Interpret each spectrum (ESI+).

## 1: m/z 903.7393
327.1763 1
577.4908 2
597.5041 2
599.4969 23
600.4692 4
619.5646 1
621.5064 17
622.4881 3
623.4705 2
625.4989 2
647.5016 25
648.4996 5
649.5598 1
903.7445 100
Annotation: C57H100NaO6+; most likely C57H100O6 as [M+Na]+. No structure assigned. Likely class: Glycerolipids. This scan alone may not settle the call. RT = 27.6 min.
Assigned peaks: 903.7445 C57H100NaO6+ precursor; 647.5016 C41H68NaO4+; 597.5041 C34H70NaO6+

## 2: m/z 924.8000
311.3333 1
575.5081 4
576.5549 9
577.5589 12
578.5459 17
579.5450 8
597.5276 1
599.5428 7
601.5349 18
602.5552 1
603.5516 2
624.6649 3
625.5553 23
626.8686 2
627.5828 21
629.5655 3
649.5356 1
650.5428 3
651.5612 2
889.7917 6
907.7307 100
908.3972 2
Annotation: Best ion formula, uncertain: C59H106NO6+. This scan alone may not settle the call. Some main peaks are unassigned, so the spectrum may be mixed. RT = 27.3 min

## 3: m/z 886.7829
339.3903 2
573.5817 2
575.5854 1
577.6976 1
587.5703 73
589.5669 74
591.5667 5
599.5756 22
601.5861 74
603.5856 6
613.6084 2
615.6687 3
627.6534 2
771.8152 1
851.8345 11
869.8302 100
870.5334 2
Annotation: Composition C56H104NO6+; not identified further. This scan alone may not settle the call. RT = 27.5 min

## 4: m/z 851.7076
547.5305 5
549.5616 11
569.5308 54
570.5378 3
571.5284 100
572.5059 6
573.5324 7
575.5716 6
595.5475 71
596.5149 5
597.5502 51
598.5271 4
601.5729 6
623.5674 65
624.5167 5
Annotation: Best ion formula, uncertain: C53H96NaO6+. This scan alone may not settle the call. RT = 27.2 min

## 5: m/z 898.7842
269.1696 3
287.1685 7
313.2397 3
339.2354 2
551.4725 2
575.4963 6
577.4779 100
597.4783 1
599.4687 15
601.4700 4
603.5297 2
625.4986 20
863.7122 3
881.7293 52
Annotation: Best ion formula, uncertain: C57H104NO6+. RT = 27.6 min

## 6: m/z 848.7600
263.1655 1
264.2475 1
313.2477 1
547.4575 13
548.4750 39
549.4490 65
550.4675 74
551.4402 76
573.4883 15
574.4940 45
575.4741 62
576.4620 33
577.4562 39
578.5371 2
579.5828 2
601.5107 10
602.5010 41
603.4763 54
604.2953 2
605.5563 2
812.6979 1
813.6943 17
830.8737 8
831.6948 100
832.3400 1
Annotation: Composition C53H100NO6+; not identified further. What was isolated is the M+2 isotope of that ion. RT = 27.2 min

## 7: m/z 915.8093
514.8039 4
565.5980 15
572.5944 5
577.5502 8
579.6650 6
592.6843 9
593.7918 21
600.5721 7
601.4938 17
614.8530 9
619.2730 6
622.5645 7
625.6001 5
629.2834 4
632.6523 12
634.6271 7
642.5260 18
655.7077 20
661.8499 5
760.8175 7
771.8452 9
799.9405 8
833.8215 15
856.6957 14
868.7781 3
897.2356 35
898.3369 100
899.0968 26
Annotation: Best ion formula, uncertain: C57H107N2O6+. This ion alone may not settle the call. RT = 27.7 min

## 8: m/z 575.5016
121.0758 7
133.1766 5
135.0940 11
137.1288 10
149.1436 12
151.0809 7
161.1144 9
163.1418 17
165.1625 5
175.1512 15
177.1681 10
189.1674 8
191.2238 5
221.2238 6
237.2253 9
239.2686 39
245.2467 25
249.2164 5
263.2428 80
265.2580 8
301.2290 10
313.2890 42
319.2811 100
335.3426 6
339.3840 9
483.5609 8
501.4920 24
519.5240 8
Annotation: Best ion formula, uncertain: C37H67O4+. RT = 27.3 min

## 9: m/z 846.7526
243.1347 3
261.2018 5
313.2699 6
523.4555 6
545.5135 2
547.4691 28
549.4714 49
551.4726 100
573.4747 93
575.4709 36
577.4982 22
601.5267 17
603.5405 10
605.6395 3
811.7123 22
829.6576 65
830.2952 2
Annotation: Composition C53H100NO6+; not identified further. RT = 27.5 min

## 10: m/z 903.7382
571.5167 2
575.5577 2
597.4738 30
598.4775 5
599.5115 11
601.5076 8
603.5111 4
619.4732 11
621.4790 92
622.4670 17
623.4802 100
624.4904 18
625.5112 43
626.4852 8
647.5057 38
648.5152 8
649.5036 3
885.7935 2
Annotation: Composition C57H100NaO6+; not identified further. This scan alone may not settle the call. RT = 27.4 min

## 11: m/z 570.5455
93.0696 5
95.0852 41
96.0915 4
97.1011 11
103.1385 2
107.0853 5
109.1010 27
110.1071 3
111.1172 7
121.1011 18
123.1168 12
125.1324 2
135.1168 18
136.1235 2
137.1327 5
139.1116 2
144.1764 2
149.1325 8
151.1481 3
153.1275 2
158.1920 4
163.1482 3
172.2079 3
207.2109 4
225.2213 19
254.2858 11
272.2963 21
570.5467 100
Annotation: By mass alone: 163.1482 C12H19+, 151.1481 C11H19+, 149.1325 C11H17+, 139.1116 C9H15O+, 137.1327 C10H17+, 135.1168 C10H15+, 123.1168 C9H15+, 121.1011 C9H13+, 111.1172 C8H15+, 109.1010 C8H13+, 107.0853 C8H11+, 97.1011 C7H13+, 95.0852 C7H11+, 93.0696 C7H9+. No formula scored well. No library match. RT = 27.6 min

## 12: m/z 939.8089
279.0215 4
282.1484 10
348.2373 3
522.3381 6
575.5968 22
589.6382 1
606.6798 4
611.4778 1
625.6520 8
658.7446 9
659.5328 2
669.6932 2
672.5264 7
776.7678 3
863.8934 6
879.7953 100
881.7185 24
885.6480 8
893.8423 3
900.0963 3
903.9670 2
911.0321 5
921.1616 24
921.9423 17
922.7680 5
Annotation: Best ion formula, uncertain: C59H107N2O6+. This ion alone may not settle the call. RT = 27.3 min

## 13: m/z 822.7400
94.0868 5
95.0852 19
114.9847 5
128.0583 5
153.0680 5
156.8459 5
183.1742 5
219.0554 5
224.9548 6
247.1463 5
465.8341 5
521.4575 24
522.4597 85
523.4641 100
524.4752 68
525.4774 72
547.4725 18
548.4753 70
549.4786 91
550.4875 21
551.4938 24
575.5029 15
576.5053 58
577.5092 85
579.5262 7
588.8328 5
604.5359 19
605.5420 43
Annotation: Best ion formula, uncertain: C51H98NO6+. What was isolated is the M+2 isotope of that ion. RT = 27.2 min

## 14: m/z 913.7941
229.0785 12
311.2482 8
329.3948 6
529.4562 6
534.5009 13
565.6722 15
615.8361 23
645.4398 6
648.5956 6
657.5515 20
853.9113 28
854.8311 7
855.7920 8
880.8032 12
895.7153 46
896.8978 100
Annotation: Best ion formula, uncertain: C57H105N2O6+. This ion alone may not settle the call. RT = 27.3 min

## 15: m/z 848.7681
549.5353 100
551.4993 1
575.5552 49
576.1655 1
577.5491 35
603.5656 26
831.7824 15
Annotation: Best ion formula, uncertain: C53H102NO6+. This scan alone may not settle the call. RT = 27.6 min

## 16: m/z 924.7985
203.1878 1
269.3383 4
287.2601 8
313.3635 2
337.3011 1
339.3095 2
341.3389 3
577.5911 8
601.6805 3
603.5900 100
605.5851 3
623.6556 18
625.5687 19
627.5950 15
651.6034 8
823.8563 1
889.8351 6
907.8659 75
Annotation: Best ion formula, uncertain: C59H106NO6+. This scan alone may not settle the call. RT = 27.6 min

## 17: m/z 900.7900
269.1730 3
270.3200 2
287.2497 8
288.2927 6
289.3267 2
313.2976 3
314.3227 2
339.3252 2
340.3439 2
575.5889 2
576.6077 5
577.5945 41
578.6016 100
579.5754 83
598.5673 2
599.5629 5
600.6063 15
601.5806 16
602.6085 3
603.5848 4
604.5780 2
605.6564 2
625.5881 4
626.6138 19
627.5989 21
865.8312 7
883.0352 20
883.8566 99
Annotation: Best ion formula, uncertain: C57H104NO6+. What was isolated is the M+2 isotope of that ion. RT = 27.6 min

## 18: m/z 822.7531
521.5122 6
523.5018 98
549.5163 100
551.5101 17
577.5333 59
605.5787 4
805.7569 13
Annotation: Best ion formula, uncertain: C51H100NO6+. This scan alone may not settle the call. RT = 27.6 min

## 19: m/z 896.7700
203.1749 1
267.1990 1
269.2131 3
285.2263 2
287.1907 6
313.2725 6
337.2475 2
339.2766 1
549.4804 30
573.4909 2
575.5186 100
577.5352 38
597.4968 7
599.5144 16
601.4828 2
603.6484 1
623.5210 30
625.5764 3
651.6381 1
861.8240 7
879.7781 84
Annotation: C57H102NO6+; most likely C57H98O6 as [M+NH4]+. No structure assigned. RT = 27.3 min

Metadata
Sample origin: Homo sapiens
MS platform: LTQ Velos ETD
Preparation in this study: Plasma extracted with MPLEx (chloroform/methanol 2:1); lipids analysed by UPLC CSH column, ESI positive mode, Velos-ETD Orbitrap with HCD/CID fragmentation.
Material: blood plasma
Method: LC-MS/MS lipidomics, positive mode
Clinical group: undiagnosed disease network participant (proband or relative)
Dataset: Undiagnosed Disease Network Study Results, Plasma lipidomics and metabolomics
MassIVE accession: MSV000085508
